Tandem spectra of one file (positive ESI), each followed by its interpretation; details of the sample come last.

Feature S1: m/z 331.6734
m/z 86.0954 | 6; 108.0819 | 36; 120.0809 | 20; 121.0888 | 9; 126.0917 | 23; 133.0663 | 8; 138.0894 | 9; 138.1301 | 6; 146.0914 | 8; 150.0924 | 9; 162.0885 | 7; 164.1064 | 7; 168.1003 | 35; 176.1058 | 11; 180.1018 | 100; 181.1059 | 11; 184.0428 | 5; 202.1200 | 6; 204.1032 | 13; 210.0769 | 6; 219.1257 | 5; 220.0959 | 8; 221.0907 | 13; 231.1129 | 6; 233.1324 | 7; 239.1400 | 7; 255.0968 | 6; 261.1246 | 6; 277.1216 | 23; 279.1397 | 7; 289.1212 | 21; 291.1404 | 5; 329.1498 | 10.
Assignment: Fragments with one fitting formula: 126.0917 C7H12NO+, 120.0809 C8H10N+. Often a marker: 120.0809 (phenylalanine immonium); isomers are possible. Observed at 3.3 min.

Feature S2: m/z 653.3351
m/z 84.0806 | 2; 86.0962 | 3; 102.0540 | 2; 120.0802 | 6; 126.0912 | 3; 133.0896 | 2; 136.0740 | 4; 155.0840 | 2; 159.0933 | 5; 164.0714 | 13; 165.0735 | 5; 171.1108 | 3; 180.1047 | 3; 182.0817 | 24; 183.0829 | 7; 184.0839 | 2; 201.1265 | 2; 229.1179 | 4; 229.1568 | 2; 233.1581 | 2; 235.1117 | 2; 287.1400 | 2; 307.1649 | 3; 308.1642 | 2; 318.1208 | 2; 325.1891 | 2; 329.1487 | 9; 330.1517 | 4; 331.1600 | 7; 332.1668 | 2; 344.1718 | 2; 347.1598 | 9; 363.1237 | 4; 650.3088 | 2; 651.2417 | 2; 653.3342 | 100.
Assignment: Fragments with one fitting formula: 126.0912 C7H12NO+, 86.0962 C5H12N+, 84.0806 C5H10N+. Observed at 3.4 min.

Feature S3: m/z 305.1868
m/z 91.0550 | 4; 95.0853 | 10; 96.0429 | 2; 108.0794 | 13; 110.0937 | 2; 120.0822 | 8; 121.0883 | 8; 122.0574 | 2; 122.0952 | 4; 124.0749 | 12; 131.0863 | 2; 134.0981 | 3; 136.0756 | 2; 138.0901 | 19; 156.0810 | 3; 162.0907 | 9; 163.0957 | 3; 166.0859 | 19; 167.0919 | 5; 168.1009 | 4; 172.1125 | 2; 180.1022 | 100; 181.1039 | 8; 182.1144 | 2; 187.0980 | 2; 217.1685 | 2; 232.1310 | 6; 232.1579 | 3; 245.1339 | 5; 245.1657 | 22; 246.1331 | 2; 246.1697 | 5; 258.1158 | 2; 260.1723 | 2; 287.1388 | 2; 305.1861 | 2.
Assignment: Tentative composition C17H25N2O3+. This spectrum alone may not be enough to confirm it. Confidence 0.60. Observed at 3.6 min.
Structure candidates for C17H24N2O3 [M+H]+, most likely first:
CC(NC(Cc1ccccc1)C(=O)O)C(=O)NC1CCCC1 (in silico): 0.10
not listed: 0.90
Annotated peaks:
91.0550 C7H7+
95.0853 C7H11+
124.0749 C7H10NO+
162.0907 C10H12NO+
166.0859 C9H12NO2+
180.1022 C10H14NO2+
245.1657 C15H21N2O+ loss of C2H4O2
305.1861 C17H25N2O3+ precursor

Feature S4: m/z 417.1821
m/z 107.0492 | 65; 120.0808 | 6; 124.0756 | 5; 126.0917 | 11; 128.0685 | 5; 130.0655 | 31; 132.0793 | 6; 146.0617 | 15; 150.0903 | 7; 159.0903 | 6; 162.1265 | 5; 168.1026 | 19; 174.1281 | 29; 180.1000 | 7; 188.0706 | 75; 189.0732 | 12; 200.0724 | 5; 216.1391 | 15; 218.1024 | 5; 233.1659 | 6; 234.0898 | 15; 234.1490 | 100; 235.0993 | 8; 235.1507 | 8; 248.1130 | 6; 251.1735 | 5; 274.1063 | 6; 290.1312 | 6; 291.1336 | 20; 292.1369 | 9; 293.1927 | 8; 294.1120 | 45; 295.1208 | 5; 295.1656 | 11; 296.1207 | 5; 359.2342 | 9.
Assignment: Likely formula C25H24N2O4 ([M+H]+, ion C25H25N2O4+). This scan alone may not settle the call. Confidence 0.91. Observed at 3.8 min.
Annotated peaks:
107.0492 C7H7O+
120.0808 C8H10N+
124.0756 C7H10NO+
126.0917 C7H12NO+
130.0655 C9H8N+
168.1026 C9H14NO2+
174.1281 C12H16N+
188.0706 C11H10NO2+
216.1391 C14H18NO+
234.0898 C13H14O4+•
291.1336 C15H19N2O4+
294.1120 C18H16NO3+

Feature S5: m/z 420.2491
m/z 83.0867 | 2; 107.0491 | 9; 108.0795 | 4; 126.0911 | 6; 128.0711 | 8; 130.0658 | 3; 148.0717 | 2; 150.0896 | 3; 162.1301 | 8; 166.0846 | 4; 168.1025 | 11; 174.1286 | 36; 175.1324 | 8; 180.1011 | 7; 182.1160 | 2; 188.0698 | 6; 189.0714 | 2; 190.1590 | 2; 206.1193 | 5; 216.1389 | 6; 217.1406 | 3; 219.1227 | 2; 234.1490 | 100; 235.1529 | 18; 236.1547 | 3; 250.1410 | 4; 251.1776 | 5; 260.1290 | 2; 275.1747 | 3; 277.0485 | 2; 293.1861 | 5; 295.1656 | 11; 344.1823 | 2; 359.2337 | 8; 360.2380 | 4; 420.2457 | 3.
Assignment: Tentative composition C22H34N3O5+. Confidence 0.76. Observed at 3.8 min.
Annotated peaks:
107.0491 C7H7O+
126.0911 C7H12NO+
128.0711 C6H10NO2+
168.1025 C9H14NO2+
174.1286 C12H16N+
216.1389 C14H18NO+
234.1490 C14H20NO2+
250.1410 C9H20N3O5+
293.1861 C16H25N2O3+
295.1656 C15H23N2O4+
359.2337 C21H31N2O3+ loss of CH3NO2
420.2457 C22H34N3O5+ precursor

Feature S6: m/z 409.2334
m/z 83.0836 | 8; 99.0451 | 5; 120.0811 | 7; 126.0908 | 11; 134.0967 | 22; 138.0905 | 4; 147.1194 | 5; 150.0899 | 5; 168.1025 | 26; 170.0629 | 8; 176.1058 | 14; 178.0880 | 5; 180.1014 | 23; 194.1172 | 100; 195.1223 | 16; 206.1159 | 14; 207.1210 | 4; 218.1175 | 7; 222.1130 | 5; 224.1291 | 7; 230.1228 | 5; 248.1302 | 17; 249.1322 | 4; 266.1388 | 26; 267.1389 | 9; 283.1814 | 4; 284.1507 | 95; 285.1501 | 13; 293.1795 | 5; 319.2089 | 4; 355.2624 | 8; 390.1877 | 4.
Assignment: Fragments with one fitting formula: 168.1025 C9H14NO2+, 134.0967 C9H12N+, 120.0811 C8H10N+. Observed at 3.8 min.

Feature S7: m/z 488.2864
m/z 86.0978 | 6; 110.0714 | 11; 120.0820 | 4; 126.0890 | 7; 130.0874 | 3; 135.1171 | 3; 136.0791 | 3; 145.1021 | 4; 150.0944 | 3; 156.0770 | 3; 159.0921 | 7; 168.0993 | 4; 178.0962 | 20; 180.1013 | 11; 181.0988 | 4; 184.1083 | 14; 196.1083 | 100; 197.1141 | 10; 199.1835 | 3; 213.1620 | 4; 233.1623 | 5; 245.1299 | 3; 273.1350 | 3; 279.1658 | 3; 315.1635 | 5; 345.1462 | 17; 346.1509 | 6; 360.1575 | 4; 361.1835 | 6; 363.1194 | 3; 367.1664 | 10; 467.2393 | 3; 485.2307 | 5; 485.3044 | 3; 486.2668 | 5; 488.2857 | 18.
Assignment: Fragments with one fitting formula: 159.0921 C10H11N2+, 110.0714 C5H8N3+. Observed at 3.9 min.

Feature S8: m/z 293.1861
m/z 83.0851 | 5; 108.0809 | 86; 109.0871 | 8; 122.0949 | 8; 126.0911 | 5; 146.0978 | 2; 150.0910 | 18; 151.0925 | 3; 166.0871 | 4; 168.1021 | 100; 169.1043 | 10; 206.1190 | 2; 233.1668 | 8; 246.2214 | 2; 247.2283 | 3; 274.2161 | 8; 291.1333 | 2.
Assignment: The ion is C16H25N2O3+. This scan alone may not settle the call. Confidence 0.96. Observed at 4.2 min.
Annotated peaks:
83.0851 C6H11+
108.0809 C7H10N+
126.0911 C7H12NO+
150.0910 C9H12NO+
168.1021 C9H14NO2+

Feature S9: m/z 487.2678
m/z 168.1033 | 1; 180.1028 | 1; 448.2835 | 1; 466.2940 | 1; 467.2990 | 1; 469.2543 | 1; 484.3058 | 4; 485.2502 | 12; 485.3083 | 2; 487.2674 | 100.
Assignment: The ion is C26H40NaO7+. This ion alone may not settle the call. Observed at 4.3 min.

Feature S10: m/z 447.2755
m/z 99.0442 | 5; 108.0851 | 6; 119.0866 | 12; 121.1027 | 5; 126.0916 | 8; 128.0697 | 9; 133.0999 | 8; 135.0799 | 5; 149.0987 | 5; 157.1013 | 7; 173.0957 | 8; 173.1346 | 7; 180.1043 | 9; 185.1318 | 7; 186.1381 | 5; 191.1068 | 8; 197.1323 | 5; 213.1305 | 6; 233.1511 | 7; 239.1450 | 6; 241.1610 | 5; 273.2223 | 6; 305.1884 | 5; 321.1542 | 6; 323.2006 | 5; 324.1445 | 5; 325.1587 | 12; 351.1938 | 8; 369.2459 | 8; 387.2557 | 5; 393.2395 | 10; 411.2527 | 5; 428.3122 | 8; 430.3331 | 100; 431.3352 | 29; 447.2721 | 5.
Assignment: Tentative composition C26H39O6+. This ion alone may not settle the call. Some main peaks are unassigned, so the spectrum may be mixed. Observed at 4.3 min.

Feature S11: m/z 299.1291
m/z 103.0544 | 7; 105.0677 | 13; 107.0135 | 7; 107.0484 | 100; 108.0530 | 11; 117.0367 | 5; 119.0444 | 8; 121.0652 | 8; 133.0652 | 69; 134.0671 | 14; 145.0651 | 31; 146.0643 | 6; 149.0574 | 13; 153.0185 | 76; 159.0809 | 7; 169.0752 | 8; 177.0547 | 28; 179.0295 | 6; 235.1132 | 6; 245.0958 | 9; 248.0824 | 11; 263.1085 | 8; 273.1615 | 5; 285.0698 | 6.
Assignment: Likely Enterolactone, O=C1OCC(Cc2cccc(O)c2)C1Cc1cccc(O)c1 (C18H18O4, [M+H]+). Class: Furanoid lignans. Confidence 0.85. Observed at 4.4 min.
Structure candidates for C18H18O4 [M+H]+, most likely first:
Enterolactone, O=C1OCC(Cc2cccc(O)c2)C1Cc1cccc(O)c1: 0.85
not listed: 0.15
Annotated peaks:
103.0544 C8H7+
107.0484 C7H7O+
121.0652 C8H9O+
133.0652 C9H9O+
145.0651 C10H9O+
153.0185 C7H5O4+
159.0809 C11H11O+
177.0547 C10H9O3+
245.0958 C18H13O+ loss of 3 H2O

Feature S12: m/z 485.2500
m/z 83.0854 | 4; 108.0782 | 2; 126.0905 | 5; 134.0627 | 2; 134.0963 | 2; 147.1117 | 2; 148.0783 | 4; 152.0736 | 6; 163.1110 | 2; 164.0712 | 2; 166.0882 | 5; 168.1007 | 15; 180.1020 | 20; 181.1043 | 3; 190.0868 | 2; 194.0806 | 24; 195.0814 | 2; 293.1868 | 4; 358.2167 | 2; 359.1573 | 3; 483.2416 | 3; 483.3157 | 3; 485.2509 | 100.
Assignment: Fragments with one fitting formula: 134.0963 C9H12N+, 83.0854 C6H11+. Observed at 4.5 min.

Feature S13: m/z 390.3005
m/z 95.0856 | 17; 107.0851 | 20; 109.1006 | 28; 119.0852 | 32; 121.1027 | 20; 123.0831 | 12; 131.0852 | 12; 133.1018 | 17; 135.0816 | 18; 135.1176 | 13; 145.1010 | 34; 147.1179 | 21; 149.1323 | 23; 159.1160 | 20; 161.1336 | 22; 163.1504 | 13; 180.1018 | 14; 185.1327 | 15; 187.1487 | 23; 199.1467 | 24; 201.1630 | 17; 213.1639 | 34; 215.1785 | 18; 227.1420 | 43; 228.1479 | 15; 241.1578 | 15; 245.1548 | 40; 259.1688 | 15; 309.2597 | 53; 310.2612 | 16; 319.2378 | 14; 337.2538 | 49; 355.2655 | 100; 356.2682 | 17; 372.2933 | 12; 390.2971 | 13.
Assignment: The ion is C24H40NO3+. Class: Steroids and steroid derivatives. This scan alone may not settle the call. Confidence 0.96. Observed at 4.5 min.
Annotated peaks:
95.0856 C7H11+
107.0851 C8H11+
109.1006 C8H13+
119.0852 C9H11+
131.0852 C10H11+
133.1018 C10H13+
135.1176 C10H15+
145.1010 C11H13+
147.1179 C11H15+
149.1323 C11H17+
161.1336 C12H17+
180.1018 C10H14NO2+
185.1327 C14H17+
187.1487 C14H19+
213.1639 C16H21+
245.1548 C16H21O2+
259.1688 C17H23O2+
337.2538 C24H33O+ loss of 2 H2O + NH3
390.2971 C24H40NO3+ precursor

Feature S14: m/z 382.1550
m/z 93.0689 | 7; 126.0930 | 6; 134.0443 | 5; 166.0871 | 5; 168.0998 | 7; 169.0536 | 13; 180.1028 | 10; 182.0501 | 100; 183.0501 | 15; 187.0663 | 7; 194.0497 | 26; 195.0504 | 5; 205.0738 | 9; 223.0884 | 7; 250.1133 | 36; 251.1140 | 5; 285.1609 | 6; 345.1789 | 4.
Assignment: Likely CSc1nc(NCC=C(C)C)c2ncn(C3OC(CO)C(O)C3O)c2n1 (C16H23N5O4S, [M+H]+). Class: Purine nucleosides. Confidence 0.73. Observed at 4.5 min.
Structure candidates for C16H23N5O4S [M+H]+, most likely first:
CSc1nc(NCC=C(C)C)c2ncn(C3OC(CO)C(O)C3O)c2n1: 0.73
not listed: 0.27
Annotated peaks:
134.0443 C4H8NO4+
166.0871 C9H12NO2+
180.1028 C10H14NO2+
182.0501 C6H8N5S+
194.0497 C7H8N5S+
250.1133 C11H16N5S+

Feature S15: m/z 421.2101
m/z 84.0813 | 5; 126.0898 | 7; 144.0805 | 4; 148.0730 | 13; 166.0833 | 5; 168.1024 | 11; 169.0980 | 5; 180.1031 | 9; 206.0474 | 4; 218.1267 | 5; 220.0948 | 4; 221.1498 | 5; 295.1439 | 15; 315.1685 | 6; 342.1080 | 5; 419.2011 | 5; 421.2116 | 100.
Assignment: Likely formula C23H30N2O4 ([M+Na]+, ion C23H30N2NaO4+). This ion alone may not settle the call. Confidence 0.79. Observed at 4.5 min.
Annotated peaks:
84.0813 C5H10N+
126.0898 C5H13NNaO+
144.0805 C10H10N+
148.0730 C7H11NNaO+
166.0833 C7H13NNaO2+
168.1024 C9H14NO2+
169.0980 C8H13N2O2+
180.1031 C10H14NO2+
220.0948 C10H15NNaO3+
221.1498 C9H21N2O4+
295.1439 C18H19N2O2+
315.1685 C16H24N2NaO3+
421.2116 C23H30N2NaO4+ precursor

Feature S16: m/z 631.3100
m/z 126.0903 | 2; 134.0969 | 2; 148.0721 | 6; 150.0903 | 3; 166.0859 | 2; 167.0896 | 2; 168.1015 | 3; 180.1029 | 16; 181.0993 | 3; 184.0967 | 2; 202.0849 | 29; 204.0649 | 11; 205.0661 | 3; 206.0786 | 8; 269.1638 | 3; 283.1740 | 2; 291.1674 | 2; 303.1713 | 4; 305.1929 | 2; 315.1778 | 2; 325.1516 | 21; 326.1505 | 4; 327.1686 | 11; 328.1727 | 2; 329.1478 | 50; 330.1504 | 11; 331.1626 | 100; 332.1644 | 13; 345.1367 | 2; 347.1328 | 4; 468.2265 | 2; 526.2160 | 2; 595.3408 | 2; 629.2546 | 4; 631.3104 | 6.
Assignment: Tentative composition C33H44N4NaO7+. This ion alone may not settle the call. Confidence 0.73. Observed at 4.5 min.
Annotated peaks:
148.0721 C4H10N3O3+
180.1029 C10H14NO2+
202.0849 C10H13NNaO2+
204.0649 C11H10NO3+
206.0786 C9H13NNaO3+
303.1713 C17H23N2O3+
325.1516 C14H21N4O5+
326.1505 C18H20N3O3+
327.1686 C17H24N2NaO3+
329.1478 C16H22N2NaO4+
347.1328 C14H20N4NaO5+
631.3104 C33H44N4NaO7+ precursor

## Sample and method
Organism or sample type: Homo sapiens
Instrument: maXis
Preparation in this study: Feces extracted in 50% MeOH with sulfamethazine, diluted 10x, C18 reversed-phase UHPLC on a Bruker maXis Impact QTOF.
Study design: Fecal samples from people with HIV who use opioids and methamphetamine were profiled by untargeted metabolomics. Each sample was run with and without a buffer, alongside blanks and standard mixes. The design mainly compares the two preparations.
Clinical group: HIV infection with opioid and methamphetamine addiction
Treatment: no buffer
Extract: 50% methanol
Material: feces
Method: C18 RP-UHPLC, Bruker maXis Impact
Study: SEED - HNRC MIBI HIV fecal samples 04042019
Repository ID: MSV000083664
